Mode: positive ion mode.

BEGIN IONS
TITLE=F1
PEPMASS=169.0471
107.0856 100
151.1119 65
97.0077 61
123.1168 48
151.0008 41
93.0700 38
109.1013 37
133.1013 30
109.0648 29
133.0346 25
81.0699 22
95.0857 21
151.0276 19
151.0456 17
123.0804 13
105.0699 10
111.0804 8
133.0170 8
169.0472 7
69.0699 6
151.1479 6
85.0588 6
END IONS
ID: Ion formula probably C6H10NaO4+. Some main peaks are unassigned, so the spectrum may be mixed. RT 2.6 min.

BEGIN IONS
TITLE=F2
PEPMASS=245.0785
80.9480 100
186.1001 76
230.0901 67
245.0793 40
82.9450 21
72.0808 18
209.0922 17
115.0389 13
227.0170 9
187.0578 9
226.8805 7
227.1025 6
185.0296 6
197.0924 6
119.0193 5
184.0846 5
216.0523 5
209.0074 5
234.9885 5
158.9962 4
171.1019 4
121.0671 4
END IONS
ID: The ion is C12H14NaO4+. Another ion of the same compound would help confirm this. RT 2.7 min.

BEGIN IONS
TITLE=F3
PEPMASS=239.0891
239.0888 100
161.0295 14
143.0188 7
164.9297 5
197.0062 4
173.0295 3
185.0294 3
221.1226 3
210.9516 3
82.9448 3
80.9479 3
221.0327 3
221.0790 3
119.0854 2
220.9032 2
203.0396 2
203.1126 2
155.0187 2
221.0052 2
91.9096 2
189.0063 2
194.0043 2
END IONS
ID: Ion formula probably C10H16NaO5+. Another ion of the same compound would help confirm this. RT 2.6 min.

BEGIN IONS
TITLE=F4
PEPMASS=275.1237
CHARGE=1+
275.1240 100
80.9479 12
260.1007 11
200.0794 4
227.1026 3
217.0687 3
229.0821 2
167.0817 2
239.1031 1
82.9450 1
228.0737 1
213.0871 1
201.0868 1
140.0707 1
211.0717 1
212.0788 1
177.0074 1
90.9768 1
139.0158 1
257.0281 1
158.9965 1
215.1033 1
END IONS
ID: Likely formula C11H18N2O6 ([M+H]+, ion C11H19N2O6+). Class: Carboxylic acids and derivatives. RT 2.6 min.
Peak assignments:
275.1240 = precursor
260.1007 = C10H16N2O6+•
239.1031 = C11H15N2O4+ loss of 2 H2O
229.0821 = C9H13N2O5+ loss of C2H6O
227.1026 = C10H15N2O4+ loss of CH4O2
215.1033 = C9H15N2O4+ loss of C2H4O2
213.0871 = C9H13N2O4+ loss of C2H6O2
211.0717 = C9H11N2O4+ loss of C2H8O2
201.0868 = C8H13N2O4+ loss of C3H6O2
200.0794 = C8H12N2O4+•
167.0817 = C8H11N2O2+
140.0707 = C7H10NO2+
Structure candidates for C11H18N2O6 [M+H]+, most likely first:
Palythine-serine, COC1=C(NC(CO)C(=O)O)CC(O)(CO)CC1=N (0.30)
COC1=C(NCO)CC(O)(CO)CC1=NCC(=O)O (in silico) (0.03)
not listed (0.67)

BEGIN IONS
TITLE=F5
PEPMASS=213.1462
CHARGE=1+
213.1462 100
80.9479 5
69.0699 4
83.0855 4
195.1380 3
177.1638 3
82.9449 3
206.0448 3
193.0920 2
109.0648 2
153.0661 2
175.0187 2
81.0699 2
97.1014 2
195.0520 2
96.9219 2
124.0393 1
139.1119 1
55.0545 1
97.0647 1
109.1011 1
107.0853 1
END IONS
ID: The ion is C10H22NaO3+. Another ion of the same compound would help confirm this. RT 2.6 min.

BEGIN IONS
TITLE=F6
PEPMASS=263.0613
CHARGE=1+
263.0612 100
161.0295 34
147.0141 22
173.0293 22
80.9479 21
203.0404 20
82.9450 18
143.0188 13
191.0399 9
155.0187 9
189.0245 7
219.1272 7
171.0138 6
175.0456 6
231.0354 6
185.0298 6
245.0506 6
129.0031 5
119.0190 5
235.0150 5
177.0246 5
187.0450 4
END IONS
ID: Precursor loses H2O to 245.0506, CH4O to 231.0354, C2H4O2 to 203.0404. Ranked ion formulas (unconfirmed): C9H16N2O3PS+ 0.12. RT 2.6 min.

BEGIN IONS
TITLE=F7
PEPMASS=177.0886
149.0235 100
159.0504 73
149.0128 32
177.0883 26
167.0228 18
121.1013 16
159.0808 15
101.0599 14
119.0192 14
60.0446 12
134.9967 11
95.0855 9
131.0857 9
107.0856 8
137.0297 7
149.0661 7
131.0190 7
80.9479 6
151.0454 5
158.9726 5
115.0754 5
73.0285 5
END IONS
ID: The ion is C9H14NaO2+. Another ion of the same compound would help confirm this. RT 2.6 min.

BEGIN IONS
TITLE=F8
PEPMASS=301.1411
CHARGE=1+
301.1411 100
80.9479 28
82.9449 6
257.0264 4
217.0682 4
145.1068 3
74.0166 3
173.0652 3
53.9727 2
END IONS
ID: The ion is C16H22NaO4+. Another ion of the same compound would help confirm this. RT 2.6 min.

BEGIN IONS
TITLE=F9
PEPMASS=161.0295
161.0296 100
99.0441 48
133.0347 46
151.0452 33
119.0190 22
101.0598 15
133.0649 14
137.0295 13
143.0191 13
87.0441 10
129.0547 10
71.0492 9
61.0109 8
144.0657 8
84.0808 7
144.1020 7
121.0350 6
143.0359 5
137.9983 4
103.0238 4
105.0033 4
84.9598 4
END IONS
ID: Precursor loses H2O to 143.0191, CO to 133.0347, C2H2O to 119.0190. RT 2.7 min.

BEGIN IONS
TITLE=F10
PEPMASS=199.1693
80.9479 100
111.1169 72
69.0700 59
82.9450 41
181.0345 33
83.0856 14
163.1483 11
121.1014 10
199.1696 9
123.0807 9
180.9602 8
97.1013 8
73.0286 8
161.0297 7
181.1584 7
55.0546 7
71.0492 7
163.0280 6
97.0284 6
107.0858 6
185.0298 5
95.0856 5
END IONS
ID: The ion is C12H23O2+. RT 2.7 min.

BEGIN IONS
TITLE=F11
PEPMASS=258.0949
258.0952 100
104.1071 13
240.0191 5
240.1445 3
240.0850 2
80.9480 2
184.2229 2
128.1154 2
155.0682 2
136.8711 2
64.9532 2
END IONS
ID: Ion formula probably C9H17NNaO6+. Another ion of the same compound would help confirm this. RT 2.7 min.

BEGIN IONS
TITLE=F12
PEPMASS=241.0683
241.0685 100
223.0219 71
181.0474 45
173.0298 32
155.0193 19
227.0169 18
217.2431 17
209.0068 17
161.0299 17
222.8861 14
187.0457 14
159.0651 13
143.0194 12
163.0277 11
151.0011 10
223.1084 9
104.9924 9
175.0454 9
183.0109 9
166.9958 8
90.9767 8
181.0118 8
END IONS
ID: The ion is C9H14NaO6+. RT 2.6 min.

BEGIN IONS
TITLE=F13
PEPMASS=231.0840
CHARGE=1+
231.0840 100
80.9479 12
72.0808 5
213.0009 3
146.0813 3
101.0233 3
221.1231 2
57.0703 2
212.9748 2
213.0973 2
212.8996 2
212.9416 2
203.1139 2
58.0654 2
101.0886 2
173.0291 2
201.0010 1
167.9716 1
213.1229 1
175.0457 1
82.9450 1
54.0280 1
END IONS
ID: Ion formula probably C8H16NaO6+. This spectrum alone may not be enough to confirm it. RT 2.6 min.

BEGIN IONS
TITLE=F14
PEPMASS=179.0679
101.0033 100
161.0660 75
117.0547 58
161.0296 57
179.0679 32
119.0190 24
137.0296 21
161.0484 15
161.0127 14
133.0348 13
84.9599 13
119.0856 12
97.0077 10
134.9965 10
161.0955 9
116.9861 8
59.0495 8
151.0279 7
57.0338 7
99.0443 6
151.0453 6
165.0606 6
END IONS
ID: By mass alone: 117.0547 C5H9O3+, 99.0443 C5H7O2+, 59.0495 C3H7O+, 57.0338 C3H5O+. RT 2.7 min.

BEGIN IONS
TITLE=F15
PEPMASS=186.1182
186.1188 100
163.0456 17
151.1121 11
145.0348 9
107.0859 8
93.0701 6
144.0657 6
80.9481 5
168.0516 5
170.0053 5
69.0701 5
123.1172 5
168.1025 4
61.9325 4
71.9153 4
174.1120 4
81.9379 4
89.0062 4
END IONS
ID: Ion formula probably C8H18NaO3+. What was isolated is the M+1 isotope of that ion. RT 2.7 min.

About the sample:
Listed for the study as a whole: Synechococcus, environmental samples
MS platform: Q Exactive HF
Preparation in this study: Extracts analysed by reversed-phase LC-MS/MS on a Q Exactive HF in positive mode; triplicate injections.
Method: positive mode LC-MS/MS, Q Exactive HF
Data set: DOM Interlab-LCMS 2021 - Lab24
